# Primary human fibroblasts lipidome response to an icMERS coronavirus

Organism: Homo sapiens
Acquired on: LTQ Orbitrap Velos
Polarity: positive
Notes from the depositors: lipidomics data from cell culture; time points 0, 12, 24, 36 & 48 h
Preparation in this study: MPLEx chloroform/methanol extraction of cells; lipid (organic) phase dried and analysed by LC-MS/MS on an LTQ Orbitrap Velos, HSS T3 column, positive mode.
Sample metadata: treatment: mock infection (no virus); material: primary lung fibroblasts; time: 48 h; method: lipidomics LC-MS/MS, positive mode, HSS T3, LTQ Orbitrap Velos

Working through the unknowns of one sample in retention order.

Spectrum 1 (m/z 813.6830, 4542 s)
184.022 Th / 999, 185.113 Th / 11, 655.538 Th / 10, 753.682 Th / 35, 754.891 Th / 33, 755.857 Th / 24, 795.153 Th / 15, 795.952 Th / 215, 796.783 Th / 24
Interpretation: Ion formula probably C47H94N2O6P+. This scan alone may not settle the call. Much of the strong signal is not assigned to this ion.

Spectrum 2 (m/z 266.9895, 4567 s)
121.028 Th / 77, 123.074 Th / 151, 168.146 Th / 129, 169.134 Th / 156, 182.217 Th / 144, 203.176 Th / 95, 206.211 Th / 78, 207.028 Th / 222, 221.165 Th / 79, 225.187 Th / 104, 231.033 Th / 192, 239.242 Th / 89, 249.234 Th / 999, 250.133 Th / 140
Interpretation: Likely inorganic or metal-containing ion. This scan alone may not settle the call. Estimated probability 0.78.

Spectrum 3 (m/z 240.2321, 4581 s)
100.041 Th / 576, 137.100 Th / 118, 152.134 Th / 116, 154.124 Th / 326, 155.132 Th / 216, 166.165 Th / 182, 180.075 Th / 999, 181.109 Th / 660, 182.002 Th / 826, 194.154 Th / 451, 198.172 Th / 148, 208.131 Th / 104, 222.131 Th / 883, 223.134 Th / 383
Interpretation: Ion formula probably C15H30NO+. Much of the strong signal is not assigned to this ion.

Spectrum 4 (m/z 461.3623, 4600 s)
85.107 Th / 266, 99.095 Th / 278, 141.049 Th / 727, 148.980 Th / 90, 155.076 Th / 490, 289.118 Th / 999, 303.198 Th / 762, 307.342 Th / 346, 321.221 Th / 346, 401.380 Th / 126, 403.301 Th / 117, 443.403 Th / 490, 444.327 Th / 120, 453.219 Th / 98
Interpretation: Ion formula probably C29H49O4+. This scan alone may not settle the call. Much of the strong signal is not assigned to this ion.

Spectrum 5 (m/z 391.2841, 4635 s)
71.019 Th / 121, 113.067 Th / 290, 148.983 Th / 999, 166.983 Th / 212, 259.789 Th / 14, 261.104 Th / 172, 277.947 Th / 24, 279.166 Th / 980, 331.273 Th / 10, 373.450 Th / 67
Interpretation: Ion formula probably C24H39O4+. This scan alone may not settle the call. Much of the strong signal is not assigned to this ion.

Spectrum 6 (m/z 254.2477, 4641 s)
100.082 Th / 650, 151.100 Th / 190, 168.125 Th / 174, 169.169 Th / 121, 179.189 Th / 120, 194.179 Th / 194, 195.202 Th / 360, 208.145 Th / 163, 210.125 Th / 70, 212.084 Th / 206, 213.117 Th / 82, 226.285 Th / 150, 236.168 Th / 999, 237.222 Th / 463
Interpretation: Ion formula probably C16H32NO+. Much of the strong signal is not assigned to this ion.

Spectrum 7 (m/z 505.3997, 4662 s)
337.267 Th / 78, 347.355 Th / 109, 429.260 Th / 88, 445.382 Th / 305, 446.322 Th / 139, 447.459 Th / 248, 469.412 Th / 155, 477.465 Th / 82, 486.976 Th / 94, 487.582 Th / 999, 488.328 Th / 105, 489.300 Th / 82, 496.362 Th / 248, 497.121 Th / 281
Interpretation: Ion formula probably C30H53N2O4+. This scan alone may not settle the call. Much of the strong signal is not assigned to this ion.

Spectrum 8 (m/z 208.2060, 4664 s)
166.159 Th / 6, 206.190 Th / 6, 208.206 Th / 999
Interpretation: The ion is C14H26N+.

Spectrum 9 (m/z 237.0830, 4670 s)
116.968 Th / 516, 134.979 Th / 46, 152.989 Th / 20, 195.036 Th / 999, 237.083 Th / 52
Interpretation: Likely calcium adduct ion: CaC8H21O3S+. Estimated probability 0.93.

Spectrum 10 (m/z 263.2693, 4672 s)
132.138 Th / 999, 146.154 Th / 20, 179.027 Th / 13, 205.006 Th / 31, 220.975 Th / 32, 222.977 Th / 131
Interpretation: Ion formula probably C14H35N2O2+. Estimated probability 0.81.
Annotated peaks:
m/z 132.138 C7H18NO+ (loss of C7H17NO)

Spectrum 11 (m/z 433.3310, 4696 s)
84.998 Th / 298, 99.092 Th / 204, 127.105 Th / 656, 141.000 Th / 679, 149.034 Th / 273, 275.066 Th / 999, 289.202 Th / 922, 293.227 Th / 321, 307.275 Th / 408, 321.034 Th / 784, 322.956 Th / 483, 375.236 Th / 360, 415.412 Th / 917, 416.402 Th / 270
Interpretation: Ion formula probably C27H45O4+. This scan alone may not settle the call. Much of the strong signal is not assigned to this ion.

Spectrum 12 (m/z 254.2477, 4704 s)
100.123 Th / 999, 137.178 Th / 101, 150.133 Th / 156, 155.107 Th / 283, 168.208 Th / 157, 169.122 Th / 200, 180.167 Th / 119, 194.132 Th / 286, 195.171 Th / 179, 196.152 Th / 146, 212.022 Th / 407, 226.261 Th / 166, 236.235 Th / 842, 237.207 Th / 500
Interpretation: Ion formula probably C16H32NO+. Much of the strong signal is not assigned to this ion.

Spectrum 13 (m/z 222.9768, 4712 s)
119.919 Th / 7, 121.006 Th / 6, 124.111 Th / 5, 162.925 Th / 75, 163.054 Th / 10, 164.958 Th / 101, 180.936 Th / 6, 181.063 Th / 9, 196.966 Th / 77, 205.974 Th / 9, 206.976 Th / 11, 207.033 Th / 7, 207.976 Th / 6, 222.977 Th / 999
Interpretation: Likely inorganic or metal-containing ion. Estimated probability 0.80.

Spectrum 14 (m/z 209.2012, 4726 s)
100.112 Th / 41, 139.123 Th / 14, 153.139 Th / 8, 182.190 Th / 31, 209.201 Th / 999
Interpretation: C13H25N2+; most likely C13H24N2 as [M+H]+. No structure assigned. Estimated probability 0.82.
Annotated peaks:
m/z 100.112 C6H14N+ (loss of C7H11N)
m/z 139.123 C8H15N2+ (loss of C5H10)
m/z 153.139 C9H17N2+ (loss of C4H8)
m/z 182.190 C12H24N+ (loss of HCN)
m/z 209.201 C13H25N2+ precursor

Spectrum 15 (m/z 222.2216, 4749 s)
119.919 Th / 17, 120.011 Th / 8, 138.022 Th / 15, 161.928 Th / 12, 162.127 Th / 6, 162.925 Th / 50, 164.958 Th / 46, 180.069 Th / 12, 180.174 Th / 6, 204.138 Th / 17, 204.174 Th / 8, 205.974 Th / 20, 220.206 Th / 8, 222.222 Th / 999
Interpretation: Losses from the precursor: C3H6 to 180.174.
